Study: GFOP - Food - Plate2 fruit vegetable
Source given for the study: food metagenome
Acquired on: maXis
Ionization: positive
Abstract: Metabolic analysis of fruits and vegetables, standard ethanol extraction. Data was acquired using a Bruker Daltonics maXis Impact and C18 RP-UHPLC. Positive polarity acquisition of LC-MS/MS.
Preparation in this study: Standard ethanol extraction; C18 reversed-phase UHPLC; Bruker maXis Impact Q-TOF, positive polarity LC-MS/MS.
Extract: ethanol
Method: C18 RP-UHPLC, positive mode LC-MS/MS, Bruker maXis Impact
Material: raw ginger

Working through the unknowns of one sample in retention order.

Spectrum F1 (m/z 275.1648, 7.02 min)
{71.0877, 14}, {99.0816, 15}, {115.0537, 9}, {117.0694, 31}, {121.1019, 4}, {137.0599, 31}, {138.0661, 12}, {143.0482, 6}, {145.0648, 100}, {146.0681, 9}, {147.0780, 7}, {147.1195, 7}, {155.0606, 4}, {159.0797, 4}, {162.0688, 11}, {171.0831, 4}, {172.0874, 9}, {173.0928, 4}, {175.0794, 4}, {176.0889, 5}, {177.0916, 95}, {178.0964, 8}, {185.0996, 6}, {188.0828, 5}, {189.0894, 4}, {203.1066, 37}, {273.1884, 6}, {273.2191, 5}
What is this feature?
C17H23O3+; most likely C17H22O3 as [M+H]+. No structure assigned.
Assigned peaks: 99.0816 C6H11O+; 115.0537 C9H7+; 117.0694 C9H9+; 121.1019 C9H13+; 145.0648 C10H9O+; 162.0688 C10H10O2+•; 177.0916 C11H13O2+; 203.1066 C13H15O2+

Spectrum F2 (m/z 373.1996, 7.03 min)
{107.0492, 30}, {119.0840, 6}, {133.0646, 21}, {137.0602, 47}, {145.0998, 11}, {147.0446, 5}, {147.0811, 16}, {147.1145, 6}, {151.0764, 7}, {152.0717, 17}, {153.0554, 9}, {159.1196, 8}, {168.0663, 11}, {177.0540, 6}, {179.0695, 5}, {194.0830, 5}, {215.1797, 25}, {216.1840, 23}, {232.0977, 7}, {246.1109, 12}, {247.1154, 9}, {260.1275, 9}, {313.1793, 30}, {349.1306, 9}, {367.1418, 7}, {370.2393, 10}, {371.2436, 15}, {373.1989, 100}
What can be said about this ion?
[M+Na]+ of C20H30O5; best candidate, uncertain: Andrographolide, C=C1CCC2C(C)(CO)C(O)CCC2(C)C1CC=C1C(=O)OCC1O.
Assigned peaks: 107.0492 C7H7O+; 133.0646 C9H9O+; 147.0446 C9H7O2+; 147.0811 C10H11O+; 151.0764 C9H11O2+; 153.0554 C8H9O3+; 215.1797 C16H23+; 313.1793 C18H26NaO3+; 373.1989 precursor
Candidates for C20H30O5 [M+Na]+, with the chance of each: 0.57 Andrographolide, C=C1CCC2C(C)(CO)C(O)CCC2(C)C1CC=C1C(=O)OCC1O; 0.07 CC(=O)OC1C=CC(=O)C2(CC(=O)OC2CC(C)CCCC(C)C)C1; 0.36 none of these

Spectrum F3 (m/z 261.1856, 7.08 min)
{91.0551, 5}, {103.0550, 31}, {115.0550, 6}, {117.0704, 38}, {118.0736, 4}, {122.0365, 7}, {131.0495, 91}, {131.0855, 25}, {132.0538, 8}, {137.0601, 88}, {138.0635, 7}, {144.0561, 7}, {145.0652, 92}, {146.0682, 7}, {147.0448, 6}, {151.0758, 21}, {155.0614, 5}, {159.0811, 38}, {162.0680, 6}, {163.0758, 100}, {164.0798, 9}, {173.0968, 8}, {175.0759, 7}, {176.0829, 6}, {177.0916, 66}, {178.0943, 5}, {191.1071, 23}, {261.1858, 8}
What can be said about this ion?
[M+H-H2O]+ of C17H26O3; a weak lead is Paradol, CCCCCCCC(=O)CCc1ccc(O)c(OC)c1 or something close to it. Likely class: Phenols.
Assigned peaks: 91.0551 C7H7+; 103.0550 C8H7+; 115.0550 C9H7+; 117.0704 C9H9+; 131.0495 C9H7O+; 131.0855 C10H11+; 145.0652 C10H9O+; 147.0448 C9H7O2+; 151.0758 C9H11O2+; 159.0811 C11H11O+; 163.0758 C10H11O2+; 173.0968 C12H13O+; 175.0759 C11H11O2+; 177.0916 C11H13O2+; 191.1071 C12H15O2+; 261.1858 precursor
Candidates for C17H26O3 [M+H-H2O]+, with the chance of each: 0.39 Paradol, CCCCCCCC(=O)CCc1ccc(O)c(OC)c1; 0.61 none of these

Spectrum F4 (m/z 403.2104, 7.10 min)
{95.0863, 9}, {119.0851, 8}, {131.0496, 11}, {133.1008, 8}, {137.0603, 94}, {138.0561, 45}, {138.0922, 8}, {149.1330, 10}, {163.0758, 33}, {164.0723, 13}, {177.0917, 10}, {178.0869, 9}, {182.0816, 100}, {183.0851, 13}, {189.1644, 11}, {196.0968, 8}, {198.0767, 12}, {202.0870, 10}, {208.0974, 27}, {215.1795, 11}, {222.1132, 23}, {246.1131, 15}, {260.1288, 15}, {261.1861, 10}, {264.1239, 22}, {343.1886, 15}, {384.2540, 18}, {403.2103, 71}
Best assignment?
The ion is C21H32NaO6+. This scan alone may not settle the call.

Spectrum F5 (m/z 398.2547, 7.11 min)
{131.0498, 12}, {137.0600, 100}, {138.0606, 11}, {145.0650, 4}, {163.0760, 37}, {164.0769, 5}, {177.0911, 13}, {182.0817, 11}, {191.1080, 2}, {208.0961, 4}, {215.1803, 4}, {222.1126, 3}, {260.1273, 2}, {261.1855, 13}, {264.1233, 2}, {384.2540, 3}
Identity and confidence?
[M+NH4]+ of C21H32O6; a weak lead is Diacetoxy-6-gingerdiol, CCCCCC(CC(CCc1ccc(O)c(OC)c1)OC(C)=O)OC(C)=O or something close to it. Likely class: Fatty Acyls.
Assigned peaks: 131.0498 C9H7O+; 145.0650 C10H9O+; 163.0760 C10H11O2+; 177.0911 C11H13O2+; 182.0817 C9H12NO3+; 261.1855 C17H25O2+
Candidates for C21H32O6 [M+NH4]+, with the chance of each: 0.63 Diacetoxy-6-gingerdiol, CCCCCC(CC(CCc1ccc(O)c(OC)c1)OC(C)=O)OC(C)=O; 0.37 none of these

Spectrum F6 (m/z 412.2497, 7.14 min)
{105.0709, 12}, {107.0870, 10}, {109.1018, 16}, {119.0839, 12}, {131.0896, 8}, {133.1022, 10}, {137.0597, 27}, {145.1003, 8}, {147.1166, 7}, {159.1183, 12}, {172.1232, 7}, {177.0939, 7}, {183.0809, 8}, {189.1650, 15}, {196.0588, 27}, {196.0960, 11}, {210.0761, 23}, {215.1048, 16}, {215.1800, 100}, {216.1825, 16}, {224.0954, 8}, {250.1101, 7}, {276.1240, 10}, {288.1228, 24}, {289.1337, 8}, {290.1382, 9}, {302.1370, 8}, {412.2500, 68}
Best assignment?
Best ion formula, uncertain: C25H34NO4+.
Assigned peaks: 105.0709 C8H9+; 109.1018 C8H13+; 133.1022 C10H13+; 147.1166 C11H15+; 183.0809 C13H11O+; 189.1650 C14H21+; 210.0761 C10H12NO4+; 215.1800 C16H23+; 276.1240 C15H18NO4+; 288.1228 C16H18NO4+; 290.1382 C16H20NO4+; 412.2500 precursor

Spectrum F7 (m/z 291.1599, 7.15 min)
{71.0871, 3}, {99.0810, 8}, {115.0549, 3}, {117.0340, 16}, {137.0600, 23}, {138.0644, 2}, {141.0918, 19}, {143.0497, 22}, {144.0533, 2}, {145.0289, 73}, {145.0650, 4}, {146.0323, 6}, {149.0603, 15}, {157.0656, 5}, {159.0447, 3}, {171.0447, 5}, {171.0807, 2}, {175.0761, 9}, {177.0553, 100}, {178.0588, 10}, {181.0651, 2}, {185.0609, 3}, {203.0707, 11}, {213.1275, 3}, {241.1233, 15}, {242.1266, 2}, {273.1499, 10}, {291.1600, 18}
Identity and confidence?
Likely 1-Dehydro-[6]-gingerdione, CCCCCC(O)=CC(=O)C=Cc1ccc(O)c(OC)c1 (C17H22O4, [M+H]+).
Assigned peaks: 99.0810 C6H11O+; 117.0340 C8H5O+; 141.0918 C8H13O2+ (piece *C(=O)C=C(O)CCCCC); 143.0497 C10H7O+; 145.0289 C9H5O2+; 149.0603 C9H9O2+ (piece *C=Cc1ccc(O)c(OC)c1); 157.0656 C11H9O+; 175.0761 C11H11O2+; 177.0553 C10H9O3+ feruloyl acylium; 203.0707 C12H11O3+; 241.1233 C16H17O2+; 273.1499 C17H21O3+; 291.1600 precursor
Candidates for C17H22O4 [M+H]+, with the chance of each: 0.74 1-Dehydro-[6]-gingerdione, CCCCCC(O)=CC(=O)C=Cc1ccc(O)c(OC)c1; 0.26 none of these

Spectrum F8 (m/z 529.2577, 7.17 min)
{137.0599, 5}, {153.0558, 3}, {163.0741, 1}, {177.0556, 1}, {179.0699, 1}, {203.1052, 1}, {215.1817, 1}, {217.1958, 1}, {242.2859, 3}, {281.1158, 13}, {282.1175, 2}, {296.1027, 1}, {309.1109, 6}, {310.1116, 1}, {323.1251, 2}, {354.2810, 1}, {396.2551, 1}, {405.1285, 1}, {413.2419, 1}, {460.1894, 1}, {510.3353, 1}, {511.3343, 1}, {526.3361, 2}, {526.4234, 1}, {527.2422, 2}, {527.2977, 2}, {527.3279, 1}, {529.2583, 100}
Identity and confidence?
Best ion formula, uncertain: C31H38NaO6+.
Assigned peaks: 153.0558 C8H9O3+; 163.0741 C8H12NaO2+; 177.0556 C10H9O3+; 179.0699 C10H11O3+; 203.1052 C11H16NaO2+; 217.1958 C16H25+; 281.1158 C16H18NaO3+; 309.1109 C17H18NaO4+; 323.1251 C18H20NaO4+; 529.2583 precursor

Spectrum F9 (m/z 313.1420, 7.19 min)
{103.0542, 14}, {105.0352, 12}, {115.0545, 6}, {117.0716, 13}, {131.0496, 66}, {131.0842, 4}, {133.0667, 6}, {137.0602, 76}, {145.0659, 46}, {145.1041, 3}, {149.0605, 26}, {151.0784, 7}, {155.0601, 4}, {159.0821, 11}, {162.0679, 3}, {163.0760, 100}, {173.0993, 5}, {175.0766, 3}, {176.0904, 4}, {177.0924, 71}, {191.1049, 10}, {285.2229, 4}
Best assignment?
[M+Na]+ of C17H22O4; best candidate, uncertain: 1-Dehydro-[6]-gingerdione, CCCCCC(O)=CC(=O)C=Cc1ccc(O)c(OC)c1. This ion alone may not settle the call.
Assigned peaks: 103.0542 C8H7+; 115.0545 C9H7+; 131.0496 C9H7O+; 145.0659 C10H9O+; 149.0605 C9H9O2+; 163.0760 C10H11O2+; 177.0924 C11H13O2+; 191.1049 C10H16NaO2+

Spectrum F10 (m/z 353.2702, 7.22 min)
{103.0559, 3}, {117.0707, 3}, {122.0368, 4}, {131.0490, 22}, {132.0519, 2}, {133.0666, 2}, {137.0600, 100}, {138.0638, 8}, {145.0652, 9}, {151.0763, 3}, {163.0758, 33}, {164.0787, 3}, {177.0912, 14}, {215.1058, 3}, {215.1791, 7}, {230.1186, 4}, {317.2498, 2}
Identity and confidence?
[M+H]+ of C21H36O4; a weak lead is 1-(4-hydroxy-3-methoxyphenyl)tetradecane-3,5-diol, CCCCCCCCCC(O)CC(O)CCc1ccc(O)c(OC)c1 or something close to it. Likely class: Phenols.
Assigned peaks: 131.0490 C9H7O+; 145.0652 C10H9O+; 163.0758 C10H11O2+; 177.0912 C11H13O2+
Candidates for C21H36O4 [M+H]+, with the chance of each: 0.10 1-(4-hydroxy-3-methoxyphenyl)tetradecane-3,5-diol, CCCCCCCCCC(O)CC(O)CCc1ccc(O)c(OC)c1; 0.03 1-(3-hydroxy-4-methoxyphenyl)tetradecane-3,5-diol, CCCCCCCCCC(O)CC(O)CCc1ccc(OC)c(O)c1; 0.87 none of these

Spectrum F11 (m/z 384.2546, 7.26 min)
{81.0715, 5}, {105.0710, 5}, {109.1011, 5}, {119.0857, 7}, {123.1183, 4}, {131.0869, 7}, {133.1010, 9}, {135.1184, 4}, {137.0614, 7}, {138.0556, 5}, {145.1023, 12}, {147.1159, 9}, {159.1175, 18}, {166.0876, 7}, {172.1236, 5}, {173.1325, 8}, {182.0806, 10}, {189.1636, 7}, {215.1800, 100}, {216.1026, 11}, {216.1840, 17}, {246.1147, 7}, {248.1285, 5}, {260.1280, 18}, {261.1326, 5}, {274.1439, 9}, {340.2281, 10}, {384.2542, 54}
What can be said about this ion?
Best ion formula, uncertain: C24H34NO3+.
Assigned peaks: 105.0710 C8H9+; 109.1011 C8H13+; 119.0857 C9H11+; 131.0869 C10H11+; 133.1010 C10H13+; 138.0556 C7H8NO2+; 145.1023 C11H13+; 159.1175 C12H15+; 166.0876 C9H12NO2+; 173.1325 C13H17+; 189.1636 C14H21+; 215.1800 C16H23+; 216.1026 C13H14NO2+; 248.1285 C14H18NO3+; 260.1280 C15H18NO3+; 274.1439 C16H20NO3+; 340.2281 C22H30NO2+; 384.2542 precursor

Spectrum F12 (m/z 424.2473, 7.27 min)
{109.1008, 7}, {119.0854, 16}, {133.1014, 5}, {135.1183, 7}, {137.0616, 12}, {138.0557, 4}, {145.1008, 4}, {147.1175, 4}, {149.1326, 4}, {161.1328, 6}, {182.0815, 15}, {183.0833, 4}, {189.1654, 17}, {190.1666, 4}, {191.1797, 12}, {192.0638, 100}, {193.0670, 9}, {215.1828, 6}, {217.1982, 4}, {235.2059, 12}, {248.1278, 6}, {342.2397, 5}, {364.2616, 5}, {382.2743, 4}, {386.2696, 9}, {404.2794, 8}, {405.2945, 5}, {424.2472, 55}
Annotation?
Best ion formula, uncertain: C24H35NNaO4+.
Assigned peaks: 109.1008 C8H13+; 119.0854 C9H11+; 133.1014 C10H13+; 161.1328 C12H17+; 182.0815 C9H12NO3+; 191.1797 C14H23+; 192.0638 C8H11NNaO3+; 235.2059 C16H27O+; 248.1278 C14H18NO3+; 424.2472 precursor

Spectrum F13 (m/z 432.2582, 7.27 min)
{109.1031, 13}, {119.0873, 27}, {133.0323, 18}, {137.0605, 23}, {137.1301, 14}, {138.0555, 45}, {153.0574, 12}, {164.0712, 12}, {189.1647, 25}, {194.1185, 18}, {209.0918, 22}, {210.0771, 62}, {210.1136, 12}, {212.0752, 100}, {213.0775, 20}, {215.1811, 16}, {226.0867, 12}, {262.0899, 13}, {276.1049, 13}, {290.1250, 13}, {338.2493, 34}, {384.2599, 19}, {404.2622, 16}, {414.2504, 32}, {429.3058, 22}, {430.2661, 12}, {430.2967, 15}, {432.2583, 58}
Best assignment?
Neutral losses: CO to 404.2622. Fragments with one fitting formula: 138.0555 C7H8NO2+.

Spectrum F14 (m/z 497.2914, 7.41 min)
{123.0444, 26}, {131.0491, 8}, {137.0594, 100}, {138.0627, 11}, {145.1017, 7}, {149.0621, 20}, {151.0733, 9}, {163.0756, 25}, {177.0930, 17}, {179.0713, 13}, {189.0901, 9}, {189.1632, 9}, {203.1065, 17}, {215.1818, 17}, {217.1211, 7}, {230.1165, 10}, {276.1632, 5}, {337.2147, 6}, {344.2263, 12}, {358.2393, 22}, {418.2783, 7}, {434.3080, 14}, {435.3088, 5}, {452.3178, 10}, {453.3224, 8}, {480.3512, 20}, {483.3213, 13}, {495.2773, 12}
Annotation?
Best ion formula, uncertain: C30H41O6+.
Assigned peaks: 123.0444 C7H7O2+; 131.0491 C9H7O+; 145.1017 C11H13+; 163.0756 C10H11O2+; 179.0713 C10H11O3+; 203.1065 C13H15O2+

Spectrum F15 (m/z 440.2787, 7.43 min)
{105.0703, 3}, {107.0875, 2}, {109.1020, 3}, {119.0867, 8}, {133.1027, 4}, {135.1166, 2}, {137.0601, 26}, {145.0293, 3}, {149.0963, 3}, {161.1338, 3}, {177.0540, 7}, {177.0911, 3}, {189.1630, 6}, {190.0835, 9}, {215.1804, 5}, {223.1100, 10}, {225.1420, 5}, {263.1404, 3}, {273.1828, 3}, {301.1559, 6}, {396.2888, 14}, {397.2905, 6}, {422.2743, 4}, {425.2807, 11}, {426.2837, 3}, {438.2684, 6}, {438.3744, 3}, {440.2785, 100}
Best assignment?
C25H39NNaO4+; most likely C25H39NO4 as [M+Na]+. No structure assigned. This ion alone may not settle the call.
Assigned peaks: 105.0703 C8H9+; 109.1020 C8H13+; 119.0867 C9H11+; 135.1166 C10H15+; 145.0293 C9H5O2+; 149.0963 C10H13O+; 161.1338 C12H17+; 177.0911 C11H13O2+; 190.0835 C9H13NNaO2+; 215.1804 C16H23+; 223.1100 C14H16NaO+; 263.1404 C17H20NaO+; 273.1828 C16H26NaO2+; 396.2888 C24H39NNaO2+; 440.2785 precursor

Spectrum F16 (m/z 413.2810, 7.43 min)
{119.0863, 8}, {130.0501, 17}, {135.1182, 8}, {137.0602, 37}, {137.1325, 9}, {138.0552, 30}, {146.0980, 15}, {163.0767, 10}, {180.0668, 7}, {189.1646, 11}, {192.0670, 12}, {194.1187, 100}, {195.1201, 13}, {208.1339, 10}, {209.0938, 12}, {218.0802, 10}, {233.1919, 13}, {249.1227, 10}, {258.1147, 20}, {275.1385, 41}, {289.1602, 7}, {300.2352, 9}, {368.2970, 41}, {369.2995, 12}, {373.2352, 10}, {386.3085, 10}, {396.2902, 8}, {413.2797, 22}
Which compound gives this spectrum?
Fragments with one fitting formula: 138.0552 C7H8NO2+, 137.1325 C10H17+, 130.0501 C5H8NO3+, 119.0863 C9H11+.

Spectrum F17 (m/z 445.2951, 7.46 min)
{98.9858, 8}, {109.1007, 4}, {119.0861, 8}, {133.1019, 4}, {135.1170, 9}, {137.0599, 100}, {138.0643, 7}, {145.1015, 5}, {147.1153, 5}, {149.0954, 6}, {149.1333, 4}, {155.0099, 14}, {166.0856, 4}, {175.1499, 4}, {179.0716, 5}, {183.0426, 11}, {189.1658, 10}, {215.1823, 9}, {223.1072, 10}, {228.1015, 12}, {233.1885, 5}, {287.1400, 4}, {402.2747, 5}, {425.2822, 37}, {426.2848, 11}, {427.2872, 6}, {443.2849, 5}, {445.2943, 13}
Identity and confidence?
Best ion formula, uncertain: C27H41O5+.
Assigned peaks: 119.0861 C9H11+; 133.1019 C10H13+; 135.1170 C10H15+; 145.1015 C11H13+; 149.1333 C11H17+; 179.0716 C10H11O3+; 445.2943 precursor
Candidates for C27H40O5 [M+H]+, with the chance of each: 0.14 CC(=CCCC(C)=CCCC(C)(O)CCc1cc(O)cc(C)c1O)CCC=C(C)C(=O)O; 0.86 none of these

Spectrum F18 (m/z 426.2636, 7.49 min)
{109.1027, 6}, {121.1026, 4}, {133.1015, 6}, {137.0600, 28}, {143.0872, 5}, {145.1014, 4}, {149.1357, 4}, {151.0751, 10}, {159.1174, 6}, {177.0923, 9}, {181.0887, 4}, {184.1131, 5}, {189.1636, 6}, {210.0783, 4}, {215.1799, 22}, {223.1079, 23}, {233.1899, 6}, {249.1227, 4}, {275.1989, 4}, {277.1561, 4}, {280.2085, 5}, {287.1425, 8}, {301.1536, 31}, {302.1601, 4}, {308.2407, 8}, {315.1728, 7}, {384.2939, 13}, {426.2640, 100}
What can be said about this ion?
Fragments with one fitting formula: 159.1174 C12H15+, 145.1014 C11H13+, 133.1015 C10H13+.

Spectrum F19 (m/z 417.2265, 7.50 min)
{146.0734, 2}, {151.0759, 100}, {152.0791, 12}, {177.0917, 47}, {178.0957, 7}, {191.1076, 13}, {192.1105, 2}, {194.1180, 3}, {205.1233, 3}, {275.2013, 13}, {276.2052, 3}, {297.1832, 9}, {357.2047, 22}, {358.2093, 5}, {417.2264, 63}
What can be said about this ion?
[M+Na]+ of C22H34O6; probably CCCCCC(CC(CCc1ccc(OC)c(OC)c1)OC(C)=O)OC(C)=O or a near isomer. Likely class: Fatty Acyls.
Assigned peaks: 151.0759 C9H11O2+; 177.0917 C11H13O2+; 191.1076 C12H15O2+; 275.2013 C18H27O2+; 297.1832 C18H26NaO2+; 357.2047 C20H30NaO4+; 417.2264 precursor
Candidates for C22H34O6 [M+Na]+, with the chance of each: 0.72 CCCCCC(CC(CCc1ccc(OC)c(OC)c1)OC(C)=O)OC(C)=O; 0.28 none of these
